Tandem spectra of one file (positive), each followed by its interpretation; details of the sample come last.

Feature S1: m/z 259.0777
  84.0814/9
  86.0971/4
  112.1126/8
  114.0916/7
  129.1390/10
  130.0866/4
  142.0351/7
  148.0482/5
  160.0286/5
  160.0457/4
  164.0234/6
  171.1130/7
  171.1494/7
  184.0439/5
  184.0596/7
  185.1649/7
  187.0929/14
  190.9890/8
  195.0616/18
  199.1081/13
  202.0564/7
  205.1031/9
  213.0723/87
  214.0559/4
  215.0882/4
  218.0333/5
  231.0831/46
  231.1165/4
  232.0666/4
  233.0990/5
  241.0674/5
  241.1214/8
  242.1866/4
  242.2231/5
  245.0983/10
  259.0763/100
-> Neutral losses: CO to 231.0831, CH2O2 to 213.0723, CH2O2 + H2O to 195.0616. Observed at 0.3 min.

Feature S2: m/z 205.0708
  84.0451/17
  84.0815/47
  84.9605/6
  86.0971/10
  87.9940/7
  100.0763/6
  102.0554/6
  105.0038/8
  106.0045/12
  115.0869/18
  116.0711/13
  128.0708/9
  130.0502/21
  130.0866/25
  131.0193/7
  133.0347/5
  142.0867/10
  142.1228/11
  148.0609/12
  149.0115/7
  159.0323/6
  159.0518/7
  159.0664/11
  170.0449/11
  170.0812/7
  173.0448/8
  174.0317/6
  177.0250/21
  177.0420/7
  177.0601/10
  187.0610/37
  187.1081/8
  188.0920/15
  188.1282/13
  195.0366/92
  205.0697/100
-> Neutral losses: H2O to 187.0610, CH2O2 to 159.0664. Fragments with one fitting formula: 142.0867 C7H12NO2+, 130.0502 C5H8NO3+, 102.0554 C4H8NO2+, 100.0763 C5H10NO+, 84.0815 C5H10N+, 84.0451 C4H6NO+. Often a marker: 84.0815 (lysine or pipecolate immonium), 84.0451 (glutamate or glutamine fragment); isomers are possible. Observed at 0.3 min.

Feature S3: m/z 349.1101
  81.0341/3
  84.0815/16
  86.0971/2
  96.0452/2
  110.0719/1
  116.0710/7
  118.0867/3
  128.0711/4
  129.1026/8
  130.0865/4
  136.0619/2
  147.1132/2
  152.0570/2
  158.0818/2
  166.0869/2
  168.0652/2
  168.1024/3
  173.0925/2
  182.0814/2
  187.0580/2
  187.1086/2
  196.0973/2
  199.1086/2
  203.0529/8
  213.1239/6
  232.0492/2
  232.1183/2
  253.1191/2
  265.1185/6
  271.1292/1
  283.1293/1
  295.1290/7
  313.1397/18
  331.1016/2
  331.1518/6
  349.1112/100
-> Neutral losses: C6H10O4 to 203.0529. Fragments with one fitting formula: 147.1132 C6H15N2O2+, 130.0865 C6H12NO2+, 129.1026 C6H13N2O+, 128.0711 C6H10NO2+, 118.0867 C5H12NO2+, 116.0710 C5H10NO2+, 96.0452 C5H6NO+, 86.0971 C5H12N+, 84.0815 C5H10N+, 81.0341 C5H5O+. Often a marker: 84.0815 (lysine or pipecolate immonium); isomers are possible. Observed at 0.4 min.

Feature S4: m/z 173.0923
  84.0814/2
  86.0607/5 (C4H8NO+ (C3H5NO2 lost))
  86.0971/22 (C5H12N+ (C2HNO3 lost))
  114.0917/2
  116.0710/100 (C5H10NO2+ (C2H3NO lost))
  119.0192/6
  127.0866/8 (C6H11N2O+ (CH2O2 lost))
  132.1021/4
  145.0347/6
  173.0918/22 (C7H13N2O3+ (precursor))
-> [M+H]+ of C7H12N2O3; probably Glycyl-L-proline, NCC(=O)N1CCCC1C(=O)O or a near isomer. (p = 0.89). Observed at 0.4 min.
Structure candidates for C7H12N2O3 [M+H]+, most likely first: 0.89 Glycyl-L-proline, NCC(=O)N1CCCC1C(=O)O; 0.11 something else

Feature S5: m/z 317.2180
  84.0815/44 (C5H10N+)
  86.0971/16 (C5H12N+)
  89.0426/3
  101.1078/3
  116.0709/2
  129.1025/100 (C6H13N2O+)
  130.0865/7 (C6H12NO2+)
  132.1022/7 (C6H14NO2+)
  133.0609/3
  139.0866/2
  141.1023/4 (C7H13N2O+)
  143.1181/8 (C7H15N2O+)
  144.1021/3
  147.1130/8 (C6H15N2O2+)
  157.1337/4 (C8H17N2O+)
  161.1284/3
  169.0973/6 (C8H13N2O2+)
  180.1020/3
  181.1060/5
  183.1127/3
  186.1239/21 (C8H16N3O2+)
  197.1652/3
  204.1344/6 (C8H18N3O3+)
  289.1609/3
  299.1633/2
  317.2180/29 (C14H29N4O4+ (precursor))
-> Ion C14H29N4O4+, likely [M+H]+ of C14H28N4O4; structure open. This scan alone may not settle the call. (p = 0.83). Observed at 0.4 min.

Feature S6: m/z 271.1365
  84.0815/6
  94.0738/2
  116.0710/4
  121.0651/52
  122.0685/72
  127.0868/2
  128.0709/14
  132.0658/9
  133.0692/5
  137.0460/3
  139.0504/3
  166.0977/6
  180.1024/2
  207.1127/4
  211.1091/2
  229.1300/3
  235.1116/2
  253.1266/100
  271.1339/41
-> Neutral losses: H2O to 253.1266. Fragments with one fitting formula: 132.0658 C5H10NO3+, 128.0709 C6H10NO2+, 121.0651 C8H9O+, 84.0815 C5H10N+. Observed at 0.5 min.

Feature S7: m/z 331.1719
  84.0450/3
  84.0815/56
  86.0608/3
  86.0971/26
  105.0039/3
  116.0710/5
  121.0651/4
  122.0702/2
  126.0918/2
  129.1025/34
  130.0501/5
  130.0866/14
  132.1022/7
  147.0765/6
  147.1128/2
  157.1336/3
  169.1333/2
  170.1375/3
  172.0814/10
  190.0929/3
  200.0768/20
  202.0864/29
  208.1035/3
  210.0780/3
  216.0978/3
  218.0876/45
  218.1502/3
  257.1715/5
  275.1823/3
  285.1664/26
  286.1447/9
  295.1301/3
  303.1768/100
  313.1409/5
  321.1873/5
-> Neutral losses: CO to 303.1768, CH2O2 to 285.1664. Fragments with one fitting formula: 132.1022 C6H14NO2+, 130.0866 C6H12NO2+, 129.1025 C6H13N2O+, 116.0710 C5H10NO2+, 86.0971 C5H12N+, 84.0815 C5H10N+. Often a marker: 86.0971 (leucine or isoleucine immonium), 84.0815 (lysine or pipecolate immonium); isomers are possible. Observed at 0.5 min.

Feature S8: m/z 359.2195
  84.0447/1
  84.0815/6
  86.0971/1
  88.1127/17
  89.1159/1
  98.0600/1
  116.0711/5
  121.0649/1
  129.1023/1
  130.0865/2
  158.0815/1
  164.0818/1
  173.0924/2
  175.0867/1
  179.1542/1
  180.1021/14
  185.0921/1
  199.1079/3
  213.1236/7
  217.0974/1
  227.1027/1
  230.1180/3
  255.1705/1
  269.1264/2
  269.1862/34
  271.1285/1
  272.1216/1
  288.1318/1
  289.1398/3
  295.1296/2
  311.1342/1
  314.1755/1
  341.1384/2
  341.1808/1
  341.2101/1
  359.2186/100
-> Tentative formulas, best first: C17H31N2O6+ 0.45. Fragments with one fitting formula: 130.0865 C6H12NO2+, 116.0711 C5H10NO2+, 88.1127 C5H14N+, 84.0815 C5H10N+. Often a marker: 84.0815 (lysine or pipecolate immonium); isomers are possible. Observed at 0.5 min.

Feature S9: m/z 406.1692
  84.0815/20 (C5H10N+)
  88.1127/6 (C5H14N+)
  150.0914/2
  152.1073/4 (C9H14NO+)
  168.1021/3
  178.0865/2
  196.0970/27 (C10H14NO3+)
  198.1127/17 (C10H16NO3+)
  226.1076/100 (C11H16NO4+)
  406.1689/5 (C17H28NO10+ (precursor))
-> Ion formula probably C17H28NO10+. (p = 0.60). Observed at 0.6 min.

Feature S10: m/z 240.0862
  82.0658/13 (C5H8N+)
  84.0815/26 (C5H10N+)
  91.0548/9 (C7H7+)
  101.0603/8 (C5H9O2+)
  110.0606/8 (C6H8NO+)
  110.0718/22
  111.0445/17 (C6H7O2+)
  112.0397/10 (C5H6NO2+)
  112.0762/7 (C6H10NO+)
  112.1126/25
  121.0651/12 (C8H9O+)
  122.0968/14 (C8H12N+)
  126.0917/15 (C7H12NO+)
  136.0760/11 (C8H10NO+)
  137.0795/16
  140.0344/100 (C6H6NO3+)
  148.0758/10 (C9H10NO+ (C2H4O4 lost))
  156.0770/27
  163.1229/7
  166.0589/9
  167.0706/14 (C9H11O3+ (C2H3NO2 lost))
  176.0709/9 (C10H10NO2+ (CH2O2 + H2O lost))
  179.1545/32
  183.0851/11
  194.0814/30 (C10H12NO3+ (CH2O2 lost))
  194.1007/8
  194.1180/8
  196.1812/20
  204.0658/8 (C11H10NO3+ (2 H2O lost))
  204.1019/8
  205.1344/8
  222.0760/32 (C11H12NO4+ (H2O lost))
  222.1111/21
  223.1093/20
  223.1443/67
  240.0863/88 (C11H14NO5+ (precursor))
-> Ion C11H14NO5+, likely [M+H]+ of C11H13NO5; structure open. This scan alone may not settle the call. (p = 0.82). Observed at 0.7 min.

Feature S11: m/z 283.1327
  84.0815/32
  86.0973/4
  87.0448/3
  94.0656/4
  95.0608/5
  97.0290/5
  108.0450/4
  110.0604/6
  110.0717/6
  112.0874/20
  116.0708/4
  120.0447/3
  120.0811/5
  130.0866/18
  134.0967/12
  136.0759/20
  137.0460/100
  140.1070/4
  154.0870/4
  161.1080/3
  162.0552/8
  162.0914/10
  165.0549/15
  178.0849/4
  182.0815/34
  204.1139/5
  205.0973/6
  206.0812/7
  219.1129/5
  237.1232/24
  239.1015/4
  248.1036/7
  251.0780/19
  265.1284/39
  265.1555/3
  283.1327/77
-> Fragments with one fitting formula: 137.0460 C5H5N4O+, 136.0759 C8H10NO+, 134.0967 C9H12N+, 130.0866 C6H12NO2+, 110.0604 C6H8NO+, 84.0815 C5H10N+. Often a marker: 136.0759 (tyrosine immonium), 84.0815 (lysine or pipecolate immonium); isomers are possible. Observed at 0.7 min.

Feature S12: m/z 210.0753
  81.0342/4 (C5H5O+)
  84.0813/2
  91.0548/3 (C7H7+)
  96.0450/7 (C5H6NO+)
  101.0602/1
  103.0547/1
  110.0606/3 (C6H8NO+)
  113.0216/3
  118.0655/2 (C8H8N+ (C2H4O4 lost))
  120.0812/1
  121.0652/9 (C8H9O+ (C2H3NO3 lost))
  124.0759/1
  136.0378/1
  136.0759/4 (C8H10NO+ (C2H2O3 lost))
  146.0602/30 (C9H8NO+ (CH2O2 + H2O lost))
  146.0965/2
  147.0443/1
  150.0550/1
  150.0914/1
  151.0866/2
  164.0342/1
  164.0707/39 (C9H10NO2+ (CH2O2 lost))
  164.1071/13
  166.0861/1
  174.0552/1
  175.1230/3
  182.0814/42 (C9H12NO3+ (CO lost))
  182.1145/1
  192.0655/20 (C10H10NO3+ (H2O lost))
  192.1013/4
  193.0976/3
  193.1338/40
  210.0751/100 (C10H12NO4+ (precursor))
-> Ion C10H12NO4+, likely [M+H]+ of C10H11NO4; structure open. (p = 0.71). Observed at 0.9 min.

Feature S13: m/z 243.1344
  81.0343/3 (C5H5O+)
  84.0451/29 (C4H6NO+)
  84.0814/10 (C5H10N+)
  86.0607/6 (C4H8NO+)
  86.0971/44 (C5H12N+)
  99.0445/6 (C5H7O2+)
  100.0763/3 (C5H10NO+)
  114.0554/9 (C5H8NO2+)
  116.0710/8 (C5H10NO2+)
  117.0551/8 (C5H9O3+)
  127.0505/53 (C5H7N2O2+)
  128.1073/10 (C7H14NO+)
  129.0660/10 (C5H9N2O2+)
  132.1022/23 (C6H14NO2+)
  135.0916/4 (C8H11N2+)
  141.0659/6 (C6H9N2O2+)
  147.0920/6 (C9H11N2+ (C2H8O4 lost))
  151.0865/3 (C8H11N2O+ (C3H8O3 lost))
  152.1070/3 (C9H14NO+ (C2H5NO3 lost))
  161.1077/5 (C10H13N2+ (CH6O4 lost))
  163.0868/5 (C9H11N2O+ (C2H8O3 lost))
  165.1025/9 (C9H13N2O+ (C2H6O3 lost))
  172.0870/12
  177.1024/8 (C10H13N2O+ (CH6O3 lost))
  179.1185/6 (C10H15N2O+ (CH2O2 + H2O lost))
  189.1026/12 (C11H13N2O+ (3 H2O lost))
  195.1135/4 (C10H15N2O2+ (CH4O2 lost))
  197.0925/3 (C9H13N2O3+ (C2H6O lost))
  197.1286/46 (C10H17N2O2+ (CH2O2 lost))
  198.1126/71 (C10H16NO3+ (CH3NO lost))
  207.1132/34 (C11H15N2O2+ (2 H2O lost))
  215.1395/7 (C10H19N2O3+ (CO lost))
  216.0773/11
  225.0876/5
  225.1235/45 (C11H17N2O3+ (H2O lost))
  243.1341/100 (C11H19N2O4+ (precursor))
-> Ion C11H19N2O4+, likely [M+H]+ of C11H18N2O4; structure open. This scan alone may not settle the call. (p = 0.74). Observed at 1.0 min.
Structure candidates for C11H18N2O4 [M+H]+, most likely first: 0.06 3-(5-butan-2-yl-3,6-dioxopiperazin-2-yl)propanoic acid, CCC(C)C1NC(=O)C(CCC(=O)O)NC1=O; 0.05 PyroglutamylIsoleucine, CCC(C)C(NC(=O)C1CCC(=O)N1)C(=O)O; 0.04 Pyroglutamylleucine, CC(C)CC(NC(=O)C1CCC(=O)N1)C(=O)O; 0.85 something else

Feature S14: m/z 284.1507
  84.0815/6 (C5H10N+)
  86.0970/2
  93.0705/2
  99.0445/3
  110.0718/3
  116.0710/4
  121.0652/75 (C8H9O+)
  141.1022/4
  146.0814/12 (C6H12NO3+)
  150.0917/4
  169.0973/3
  202.0853/3
  213.1236/3
  220.0591/3
  238.1555/4
  266.1389/100 (C14H20NO4+ (H2O lost))
  267.0997/2
  267.1702/4
-> Ion C14H22NO5+, likely [M+H]+ of C14H21NO5; structure open. (p = 0.87). Observed at 1.0 min.

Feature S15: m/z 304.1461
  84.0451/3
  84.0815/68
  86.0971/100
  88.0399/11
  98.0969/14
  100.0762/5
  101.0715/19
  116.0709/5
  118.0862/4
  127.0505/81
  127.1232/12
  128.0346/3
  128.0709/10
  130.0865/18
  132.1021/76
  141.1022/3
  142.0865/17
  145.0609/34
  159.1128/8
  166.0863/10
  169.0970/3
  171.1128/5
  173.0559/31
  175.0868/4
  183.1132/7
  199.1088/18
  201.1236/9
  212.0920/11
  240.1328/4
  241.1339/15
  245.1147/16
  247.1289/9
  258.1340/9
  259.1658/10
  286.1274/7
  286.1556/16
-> Fragments with one fitting formula: 127.0505 C5H7N2O2+, 101.0715 C4H9N2O+, 100.0762 C5H10NO+, 98.0969 C6H12N+, 88.0399 C3H6NO2+, 86.0971 C5H12N+, 84.0815 C5H10N+. Often a marker: 86.0971 (leucine or isoleucine immonium), 84.0815 (lysine or pipecolate immonium); isomers are possible. Observed at 1.4 min.

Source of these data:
Species: Mus musculus
Instrument: Q Exactive
Preparation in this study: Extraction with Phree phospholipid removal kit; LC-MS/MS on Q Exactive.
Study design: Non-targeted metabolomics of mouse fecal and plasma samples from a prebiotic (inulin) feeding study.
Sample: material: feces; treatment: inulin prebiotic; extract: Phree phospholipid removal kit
Study: Plasma and Fecal Samples
Keywords: metabolomics, plasma
